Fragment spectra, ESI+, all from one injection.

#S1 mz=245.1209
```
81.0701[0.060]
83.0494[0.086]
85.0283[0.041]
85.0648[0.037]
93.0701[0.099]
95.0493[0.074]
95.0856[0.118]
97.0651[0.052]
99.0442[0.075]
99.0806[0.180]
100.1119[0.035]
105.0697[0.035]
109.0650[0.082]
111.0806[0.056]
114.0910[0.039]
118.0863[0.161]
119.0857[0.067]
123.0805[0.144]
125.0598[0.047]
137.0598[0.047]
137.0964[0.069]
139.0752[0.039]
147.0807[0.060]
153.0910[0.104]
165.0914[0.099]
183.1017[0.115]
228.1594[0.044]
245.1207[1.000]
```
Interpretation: Fragments with one fitting formula: 137.0964 C9H13O+, 125.0598 C7H9O2+, 123.0805 C8H11O+, 118.0863 C5H12NO2+, 111.0806 C7H11O+, 109.0650 C7H9O+, 99.0806 C6H11O+, 99.0442 C5H7O2+, 97.0651 C6H9O+, 95.0856 C7H11+, 95.0493 C6H7O+, 93.0701 C7H9+, 85.0648 C5H9O+, 85.0283 C4H5O2+, 83.0494 C5H7O+, 81.0701 C6H9+. RT 1.7 min.

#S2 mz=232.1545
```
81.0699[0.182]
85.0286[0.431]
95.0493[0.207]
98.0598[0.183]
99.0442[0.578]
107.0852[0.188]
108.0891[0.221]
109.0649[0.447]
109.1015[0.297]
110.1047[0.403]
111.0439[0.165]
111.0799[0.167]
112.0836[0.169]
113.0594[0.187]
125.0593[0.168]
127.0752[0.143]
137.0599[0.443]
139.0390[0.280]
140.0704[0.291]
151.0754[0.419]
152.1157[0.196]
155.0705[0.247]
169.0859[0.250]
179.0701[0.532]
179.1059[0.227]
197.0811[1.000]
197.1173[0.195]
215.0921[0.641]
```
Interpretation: C11H22NO4+; most likely C11H18O4 as [M+NH4]+. No structure assigned. Estimated probability 0.88. RT 1.8 min.
Fragment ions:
- 81.0699: C6H9+
- 85.0286: C4H5O2+
- 95.0493: C6H7O+
- 99.0442: C5H7O2+
- 107.0852: C8H11+
- 109.0649: C7H9O+
- 109.1015: C8H13+
- 111.0439: C6H7O2+
- 111.0799: C7H11O+
- 113.0594: C6H9O2+
- 125.0593: C7H9O2+
- 127.0752: C7H11O2+
- 137.0599: C8H9O2+ (loss of C3H13NO2)
- 151.0754: C9H11O2+ (loss of C2H11NO2)
- 155.0705: C8H11O3+ (loss of C3H11NO)
- 169.0859: C9H13O3+ (loss of C2H9NO)
- 179.1059: C11H15O2+ (loss of 2 H2O + NH3)
- 197.1173: C11H17O3+ (loss of H2O + NH3)

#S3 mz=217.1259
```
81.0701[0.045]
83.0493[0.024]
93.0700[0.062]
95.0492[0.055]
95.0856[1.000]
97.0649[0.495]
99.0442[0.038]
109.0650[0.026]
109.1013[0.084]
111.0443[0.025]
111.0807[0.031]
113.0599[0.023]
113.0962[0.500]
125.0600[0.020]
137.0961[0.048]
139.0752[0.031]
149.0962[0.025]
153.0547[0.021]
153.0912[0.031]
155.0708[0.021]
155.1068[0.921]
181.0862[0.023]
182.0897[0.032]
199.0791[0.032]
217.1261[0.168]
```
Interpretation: Formula candidates: C11H21O2S+ 0.87. If C11H21O2S+: fragment formulas: 155.1068 C9H15O2+, 137.0961 C9H13O+, 113.0962 C7H13O+, 109.1013 C8H13+, 97.0649 C6H9O+, 95.0856 C7H11+, 95.0492 C6H7O+, 93.0700 C7H9+, 81.0701 C6H9+. RT 1.8 min.

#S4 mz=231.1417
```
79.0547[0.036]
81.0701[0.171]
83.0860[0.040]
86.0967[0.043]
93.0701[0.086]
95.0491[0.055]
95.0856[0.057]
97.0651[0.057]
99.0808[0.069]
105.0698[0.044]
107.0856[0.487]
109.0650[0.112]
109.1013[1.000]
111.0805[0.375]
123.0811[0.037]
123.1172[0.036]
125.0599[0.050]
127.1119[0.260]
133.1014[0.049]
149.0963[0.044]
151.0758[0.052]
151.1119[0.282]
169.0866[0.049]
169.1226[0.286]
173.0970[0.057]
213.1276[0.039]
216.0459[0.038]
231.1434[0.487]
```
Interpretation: Ion formula probably C12H23O2S+. This spectrum alone may not be enough to confirm it. Estimated probability 0.83. RT 1.7 min.
Fragment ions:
- 81.0701: C6H9+
- 83.0860: C6H11+
- 93.0701: C7H9+
- 95.0491: C6H7O+
- 95.0856: C7H11+
- 97.0651: C6H9O+
- 99.0808: C6H11O+
- 105.0698: C8H9+
- 107.0856: C8H11+
- 109.0650: C7H9O+
- 109.1013: C8H13+
- 111.0805: C7H11O+
- 125.0599: C7H9O2+
- 127.1119: C8H15O+
- 133.1014: C10H13+ (loss of C2H10O2S)
- 149.0963: C10H13O+ (loss of C2H10OS)
- 151.1119: C10H15O+ (loss of C2H8OS)
- 169.1226: C10H17O2+ (loss of C2H6S)
- 231.1434: C12H23O2S+ precursor

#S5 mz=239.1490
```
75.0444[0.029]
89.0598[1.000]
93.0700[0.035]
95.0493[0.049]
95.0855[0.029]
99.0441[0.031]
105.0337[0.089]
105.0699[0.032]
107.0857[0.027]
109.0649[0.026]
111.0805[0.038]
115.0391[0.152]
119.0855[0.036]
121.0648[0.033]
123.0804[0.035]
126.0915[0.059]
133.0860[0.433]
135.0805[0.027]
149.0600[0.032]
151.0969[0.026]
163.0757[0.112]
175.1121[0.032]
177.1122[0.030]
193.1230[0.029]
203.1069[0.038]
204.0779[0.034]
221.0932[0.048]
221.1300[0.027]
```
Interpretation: [M+H]+ of C10H22O6, probably pentaethylene glycol, OCCOCCOCCOCCOCCO. Class: Organooxygen compounds. Estimated probability 0.81. RT 1.8 min.
Fragment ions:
- 89.0598: C4H9O2+ (*CCOCCO)
- 95.0493: C6H7O+
- 105.0337: C7H5O+
- 115.0391: C5H7O3+
- 133.0860: C6H13O3+ (*CCOCCOCCO)
Possible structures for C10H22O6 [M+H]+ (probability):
- pentaethylene glycol, OCCOCCOCCOCCOCCO (0.81)
- other (0.19)

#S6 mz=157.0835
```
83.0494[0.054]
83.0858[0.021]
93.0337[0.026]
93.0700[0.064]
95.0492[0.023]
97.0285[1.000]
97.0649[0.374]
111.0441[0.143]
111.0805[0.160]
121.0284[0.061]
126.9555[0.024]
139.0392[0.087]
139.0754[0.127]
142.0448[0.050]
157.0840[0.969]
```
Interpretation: The ion is C6H14NaO3+. Another ion of the same compound would help confirm this. RT 1.8 min.

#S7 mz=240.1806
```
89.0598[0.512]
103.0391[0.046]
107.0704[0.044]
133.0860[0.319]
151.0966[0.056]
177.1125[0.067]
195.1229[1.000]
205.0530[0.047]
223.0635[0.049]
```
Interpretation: [M+NH4]+ of C10H22O5, probably 3,6,9,12-Tetraoxatetradecan-1-ol, CCOCCOCCOCCOCCO. Class: Organooxygen compounds. Estimated probability 0.73. RT 1.8 min.
Fragment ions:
- 89.0598: C4H9O2+
- 103.0391: C4H7O3+
- 107.0704: C4H11O3+ (*OCCOCCO)
- 151.0966: C6H15O4+ (*OCCOCCOCCO)
- 177.1125: C8H17O4+ (loss of C2H9NO)
- 195.1229: C8H19O5+ (loss of C2H7N)
Possible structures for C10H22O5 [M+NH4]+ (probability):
- 3,6,9,12-Tetraoxatetradecan-1-ol, CCOCCOCCOCCOCCO (0.73)
- other (0.27)

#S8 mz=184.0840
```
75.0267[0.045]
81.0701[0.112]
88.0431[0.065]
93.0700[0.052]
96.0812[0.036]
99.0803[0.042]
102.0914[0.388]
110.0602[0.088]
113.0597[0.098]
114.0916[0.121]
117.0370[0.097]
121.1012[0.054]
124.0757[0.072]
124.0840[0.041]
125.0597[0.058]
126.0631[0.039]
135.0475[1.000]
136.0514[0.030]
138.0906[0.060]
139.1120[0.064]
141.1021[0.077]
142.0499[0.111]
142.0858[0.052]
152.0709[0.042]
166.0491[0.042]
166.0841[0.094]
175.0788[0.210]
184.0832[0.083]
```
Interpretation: Fragments with one fitting formula: 142.0858 C7H12NO2+, 142.0499 C6H8NO3+, 125.0597 C7H9O2+, 124.0757 C7H10NO+, 121.1012 C9H13+, 114.0916 C6H12NO+, 113.0597 C6H9O2+, 110.0602 C6H8NO+, 102.0914 C5H12NO+, 93.0700 C7H9+, 81.0701 C6H9+. RT 1.8 min.

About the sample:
Source given for the study: environmental samples
Mass spectrometer: Q Exactive
Preparation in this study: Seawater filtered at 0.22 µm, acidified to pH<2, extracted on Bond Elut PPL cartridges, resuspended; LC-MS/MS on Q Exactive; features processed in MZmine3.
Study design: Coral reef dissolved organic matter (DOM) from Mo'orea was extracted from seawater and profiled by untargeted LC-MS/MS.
Setting: coral reef, Mo'orea
Material: seawater DOM (PPL extract)
Method: Q Exactive LC-MS/MS, PPL extract
Study: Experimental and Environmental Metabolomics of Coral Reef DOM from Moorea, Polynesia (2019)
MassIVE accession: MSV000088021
